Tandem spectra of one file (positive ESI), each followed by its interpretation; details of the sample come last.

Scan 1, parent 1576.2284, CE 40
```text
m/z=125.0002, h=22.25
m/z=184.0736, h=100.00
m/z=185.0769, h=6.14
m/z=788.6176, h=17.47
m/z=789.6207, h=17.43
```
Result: Likely the lipid PC 36:1 (C44H86NO8P, [2M+H]+). This ion alone may not settle the call. Confidence 0.90. Elutes at 374 s.
Fragment ions: 125.0002 C2H6O4P+ | 184.0736 C5H15NO4P+

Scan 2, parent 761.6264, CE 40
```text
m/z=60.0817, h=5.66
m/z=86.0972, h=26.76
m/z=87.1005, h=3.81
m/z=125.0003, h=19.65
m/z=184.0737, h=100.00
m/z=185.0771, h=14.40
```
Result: Likely the lipid PC O-35:1 (C43H86NO7P, [M+H]+). What was isolated is the M+1 isotope of that ion. Confidence 0.84. Elutes at 374 s.

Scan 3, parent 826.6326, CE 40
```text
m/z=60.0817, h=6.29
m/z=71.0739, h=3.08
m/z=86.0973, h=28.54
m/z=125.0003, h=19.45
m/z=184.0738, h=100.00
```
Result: Best ion formula, uncertain: C47H89NO8P+. Confidence 0.87. Elutes at 370 s.
Fragment ions: 60.0817 C3H10N+ | 86.0973 C5H12N+ | 125.0003 C2H6O4P+ | 184.0738 C5H15NO4P+

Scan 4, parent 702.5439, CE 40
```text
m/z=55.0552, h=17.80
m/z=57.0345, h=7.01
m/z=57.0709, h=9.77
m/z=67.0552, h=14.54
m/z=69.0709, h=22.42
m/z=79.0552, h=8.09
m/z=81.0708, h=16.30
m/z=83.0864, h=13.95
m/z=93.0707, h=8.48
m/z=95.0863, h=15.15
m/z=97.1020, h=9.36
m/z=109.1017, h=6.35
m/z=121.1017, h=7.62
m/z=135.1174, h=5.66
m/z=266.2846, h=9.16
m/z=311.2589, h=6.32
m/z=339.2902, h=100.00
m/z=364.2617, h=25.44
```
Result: Ion formula C39H77NO7P+; adduct and structure open. Elutes at 370 s.

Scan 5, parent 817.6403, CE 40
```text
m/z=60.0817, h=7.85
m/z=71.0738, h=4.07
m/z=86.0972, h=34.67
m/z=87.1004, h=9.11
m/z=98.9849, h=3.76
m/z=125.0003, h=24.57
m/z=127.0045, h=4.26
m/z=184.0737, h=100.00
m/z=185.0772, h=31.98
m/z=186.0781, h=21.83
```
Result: Fragments with one fitting formula: 86.0972 C5H12N+, 60.0817 C3H10N+. Elutes at 377 s.

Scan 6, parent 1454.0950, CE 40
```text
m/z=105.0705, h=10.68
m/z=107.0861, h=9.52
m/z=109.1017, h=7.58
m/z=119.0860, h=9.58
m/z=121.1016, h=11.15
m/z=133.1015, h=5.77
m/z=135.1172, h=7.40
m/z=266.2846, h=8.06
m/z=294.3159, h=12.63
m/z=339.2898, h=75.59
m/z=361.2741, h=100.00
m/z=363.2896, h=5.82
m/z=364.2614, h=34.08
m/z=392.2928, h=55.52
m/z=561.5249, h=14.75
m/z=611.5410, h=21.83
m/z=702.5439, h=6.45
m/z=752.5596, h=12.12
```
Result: Fragments with one fitting formula: 135.1172 C10H15+, 133.1015 C10H13+, 121.1016 C9H13+, 119.0860 C9H11+, 109.1017 C8H13+, 107.0861 C8H11+, 105.0705 C8H9+. Elutes at 369 s.

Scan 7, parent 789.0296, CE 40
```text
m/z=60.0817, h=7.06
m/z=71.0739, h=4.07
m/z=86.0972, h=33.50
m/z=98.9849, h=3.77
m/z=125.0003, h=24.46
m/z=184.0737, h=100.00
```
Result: Fragments with one fitting formula: 86.0972 C5H12N+, 60.0817 C3H10N+. The spectrum may be mixed. Elutes at 377 s.

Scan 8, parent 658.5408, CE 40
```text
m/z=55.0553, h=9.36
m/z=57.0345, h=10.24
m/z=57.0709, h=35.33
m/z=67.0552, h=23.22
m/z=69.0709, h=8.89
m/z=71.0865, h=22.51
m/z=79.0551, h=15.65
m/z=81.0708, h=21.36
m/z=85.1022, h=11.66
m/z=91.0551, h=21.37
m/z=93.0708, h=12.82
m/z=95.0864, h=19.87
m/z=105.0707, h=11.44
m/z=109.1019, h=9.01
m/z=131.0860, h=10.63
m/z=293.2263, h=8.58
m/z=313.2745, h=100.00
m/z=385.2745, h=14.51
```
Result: Ion formula C41H72NO5+; adduct and structure open. Confidence 1.00. Elutes at 369 s.
Fragment ions: 55.0553 C4H7+ | 57.0345 C3H5O+ | 57.0709 C4H9+ | 67.0552 C5H7+ | 69.0709 C5H9+ | 71.0865 C5H11+ | 79.0551 C6H7+ | 81.0708 C6H9+ | 85.1022 C6H13+ | 91.0551 C7H7+ | 93.0708 C7H9+ | 95.0864 C7H11+ | 105.0707 C8H9+ | 109.1019 C8H13+ | 131.0860 C10H11+

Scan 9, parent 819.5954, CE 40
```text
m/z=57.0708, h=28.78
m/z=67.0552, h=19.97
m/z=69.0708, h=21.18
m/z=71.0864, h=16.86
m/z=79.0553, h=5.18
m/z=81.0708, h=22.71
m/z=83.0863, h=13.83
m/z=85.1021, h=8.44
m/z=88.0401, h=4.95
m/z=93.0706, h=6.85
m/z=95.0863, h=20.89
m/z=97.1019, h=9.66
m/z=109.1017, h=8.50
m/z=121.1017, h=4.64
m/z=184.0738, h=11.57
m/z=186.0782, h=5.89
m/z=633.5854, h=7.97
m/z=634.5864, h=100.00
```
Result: [M+H]+ of PS 38:1, C44H84NO10P. What was isolated is the M+1 isotope of that ion. Confidence 0.92. Elutes at 379 s.

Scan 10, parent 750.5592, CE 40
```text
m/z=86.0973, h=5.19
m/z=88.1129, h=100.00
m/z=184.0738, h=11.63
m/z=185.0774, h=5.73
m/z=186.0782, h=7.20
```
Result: Fragments with one fitting formula: 88.1129 C5H14N+, 86.0973 C5H12N+. Elutes at 364 s.

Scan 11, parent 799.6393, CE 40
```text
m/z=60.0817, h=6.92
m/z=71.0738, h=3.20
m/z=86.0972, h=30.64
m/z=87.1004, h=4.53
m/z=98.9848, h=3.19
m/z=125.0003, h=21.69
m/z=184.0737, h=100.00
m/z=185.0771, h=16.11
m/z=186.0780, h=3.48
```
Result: Likely the lipid PC O-38:3 (C46H88NO7P, [M+H]+). What was isolated is the M+1 isotope of that ion. Confidence 0.87. Elutes at 367 s.

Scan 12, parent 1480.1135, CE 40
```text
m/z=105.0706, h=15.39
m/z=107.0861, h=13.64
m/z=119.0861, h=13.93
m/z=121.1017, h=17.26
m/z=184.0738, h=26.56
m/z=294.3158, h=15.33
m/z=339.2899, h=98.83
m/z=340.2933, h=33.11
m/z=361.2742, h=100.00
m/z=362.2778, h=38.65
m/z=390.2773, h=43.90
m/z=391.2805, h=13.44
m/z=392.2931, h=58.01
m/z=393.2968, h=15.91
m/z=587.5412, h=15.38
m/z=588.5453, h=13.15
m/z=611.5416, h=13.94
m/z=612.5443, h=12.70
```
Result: Best ion formula, uncertain: C84H157N2O14P2+. This ion alone may not settle the call. Elutes at 372 s.

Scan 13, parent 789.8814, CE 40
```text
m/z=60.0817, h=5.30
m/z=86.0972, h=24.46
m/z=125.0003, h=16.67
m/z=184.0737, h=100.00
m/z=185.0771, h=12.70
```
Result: Fragments with one fitting formula: 86.0972 C5H12N+, 60.0817 C3H10N+. The spectrum may be mixed. Elutes at 377 s.

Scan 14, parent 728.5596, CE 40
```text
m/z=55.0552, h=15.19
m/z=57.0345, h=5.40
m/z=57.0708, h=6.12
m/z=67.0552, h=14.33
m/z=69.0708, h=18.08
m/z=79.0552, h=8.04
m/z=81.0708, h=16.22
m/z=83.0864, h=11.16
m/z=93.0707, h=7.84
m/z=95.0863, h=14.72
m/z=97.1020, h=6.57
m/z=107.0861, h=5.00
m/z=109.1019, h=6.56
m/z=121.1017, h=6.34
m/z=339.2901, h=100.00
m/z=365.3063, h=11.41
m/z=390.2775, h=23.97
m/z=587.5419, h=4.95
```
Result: Ion formula C41H79NO7P+; adduct and structure open. Elutes at 374 s.

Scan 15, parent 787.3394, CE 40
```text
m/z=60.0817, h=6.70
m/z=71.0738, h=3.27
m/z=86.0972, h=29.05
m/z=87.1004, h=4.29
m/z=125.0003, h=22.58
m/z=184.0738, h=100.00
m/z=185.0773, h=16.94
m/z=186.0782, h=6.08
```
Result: Fragments with one fitting formula: 86.0972 C5H12N+, 60.0817 C3H10N+. The spectrum may be mixed. Elutes at 378 s.

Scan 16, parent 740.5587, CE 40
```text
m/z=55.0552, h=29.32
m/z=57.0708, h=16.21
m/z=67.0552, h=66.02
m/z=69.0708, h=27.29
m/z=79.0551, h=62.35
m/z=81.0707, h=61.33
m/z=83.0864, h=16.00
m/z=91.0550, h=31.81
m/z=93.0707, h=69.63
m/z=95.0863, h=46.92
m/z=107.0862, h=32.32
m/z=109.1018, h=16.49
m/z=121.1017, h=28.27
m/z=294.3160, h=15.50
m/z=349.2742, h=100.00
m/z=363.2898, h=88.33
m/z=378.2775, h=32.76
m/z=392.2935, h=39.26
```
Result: Ion formula C42H79NO7P+; adduct and structure open. Confidence 0.99. Elutes at 380 s.
Fragment ions: 55.0552 C4H7+ | 57.0708 C4H9+ | 67.0552 C5H7+ | 69.0708 C5H9+ | 79.0551 C6H7+ | 81.0707 C6H9+ | 83.0864 C6H11+ | 91.0550 C7H7+ | 93.0707 C7H9+ | 95.0863 C7H11+ | 107.0862 C8H11+ | 109.1018 C8H13+ | 121.1017 C9H13+ | 392.2935 C24H40O4+•

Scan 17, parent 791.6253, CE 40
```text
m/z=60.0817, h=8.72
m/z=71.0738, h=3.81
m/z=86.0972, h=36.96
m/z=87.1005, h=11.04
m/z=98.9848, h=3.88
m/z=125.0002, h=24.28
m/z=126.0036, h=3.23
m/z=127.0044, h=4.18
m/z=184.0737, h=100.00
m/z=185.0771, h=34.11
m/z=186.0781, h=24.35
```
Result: Fragments with one fitting formula: 86.0972 C5H12N+, 60.0817 C3H10N+. Elutes at 379 s.

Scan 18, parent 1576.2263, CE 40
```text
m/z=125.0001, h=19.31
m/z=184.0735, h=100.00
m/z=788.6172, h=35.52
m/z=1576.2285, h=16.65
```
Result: Likely the lipid PC 36:1 (C44H86NO8P, [2M+H]+). This ion alone may not settle the call. Confidence 0.87. Elutes at 378 s.
Fragment ions: 125.0001 C2H6O4P+ | 184.0735 C9H12O4+• | 1576.2285 C88H173N2O16P2+ (precursor)

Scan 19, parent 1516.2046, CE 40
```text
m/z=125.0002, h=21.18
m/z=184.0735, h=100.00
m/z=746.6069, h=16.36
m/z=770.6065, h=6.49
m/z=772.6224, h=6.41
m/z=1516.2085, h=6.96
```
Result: Best ion formula, uncertain: C86H169N2O14P2+. Elutes at 364 s.
Fragment ions: 125.0002 C2H6O4P+ | 184.0735 C9H12O4+• | 1516.2085 C86H169N2O14P2+ (precursor)

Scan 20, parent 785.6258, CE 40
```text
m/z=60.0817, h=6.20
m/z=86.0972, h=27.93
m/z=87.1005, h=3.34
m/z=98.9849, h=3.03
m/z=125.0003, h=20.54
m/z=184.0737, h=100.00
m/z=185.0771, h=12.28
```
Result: Best ion formula, uncertain: C45H87NO7P+. Elutes at 364 s.

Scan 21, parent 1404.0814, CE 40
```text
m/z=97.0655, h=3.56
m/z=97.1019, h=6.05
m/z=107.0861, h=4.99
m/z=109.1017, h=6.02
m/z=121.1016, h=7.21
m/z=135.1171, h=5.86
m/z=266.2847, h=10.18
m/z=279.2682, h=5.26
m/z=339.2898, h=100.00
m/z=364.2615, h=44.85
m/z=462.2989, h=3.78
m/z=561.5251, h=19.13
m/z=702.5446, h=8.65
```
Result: Ion formula C78H153N2O14P2+; adduct and structure open. This ion alone may not settle the call. Elutes at 368 s.

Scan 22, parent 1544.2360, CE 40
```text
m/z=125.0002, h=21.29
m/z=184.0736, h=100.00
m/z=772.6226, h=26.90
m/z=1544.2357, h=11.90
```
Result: [2M+H]+ of PC O-36:2, C44H86NO7P. This ion alone may not settle the call. Confidence 0.92. Elutes at 367 s.
Fragment ions: 125.0002 C2H6O4P+ | 184.0736 C5H15NO4P+ | 1544.2357 C88H173N2O14P2+ (precursor)

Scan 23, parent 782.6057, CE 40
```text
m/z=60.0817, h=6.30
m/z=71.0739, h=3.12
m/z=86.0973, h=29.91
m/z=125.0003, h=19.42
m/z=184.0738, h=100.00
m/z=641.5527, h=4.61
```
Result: Best ion formula, uncertain: C45H85NO7P+. Confidence 0.61. Elutes at 368 s.
Fragment ions: 60.0817 C3H10N+ | 86.0973 C5H12N+ | 125.0003 C2H6O4P+ | 184.0738 C5H15NO4P+ | 641.5527 C42H73O4+

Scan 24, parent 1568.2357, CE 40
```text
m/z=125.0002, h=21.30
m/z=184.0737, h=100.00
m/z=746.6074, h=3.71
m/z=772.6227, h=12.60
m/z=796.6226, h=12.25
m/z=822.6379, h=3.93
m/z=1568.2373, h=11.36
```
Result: Best ion formula, uncertain: C90H173N2O14P2+. Elutes at 365 s.
Fragment ions: 125.0002 C2H6O4P+ | 184.0737 C5H15NO4P+ | 1568.2373 C90H173N2O14P2+ (precursor)

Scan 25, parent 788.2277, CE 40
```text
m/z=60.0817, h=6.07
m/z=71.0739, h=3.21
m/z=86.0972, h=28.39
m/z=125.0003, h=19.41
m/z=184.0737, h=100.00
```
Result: Fragments with one fitting formula: 86.0972 C5H12N+, 60.0817 C3H10N+. The spectrum may be mixed. Elutes at 378 s.

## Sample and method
Organism or sample type: Homo sapiens
Acquired on: Thermo Q Exactive HF hybrid Orbitrap
Strain: A549
Treatment: mock infection (DMEM only)
Time: 4 days
Material: A549 cells
Study: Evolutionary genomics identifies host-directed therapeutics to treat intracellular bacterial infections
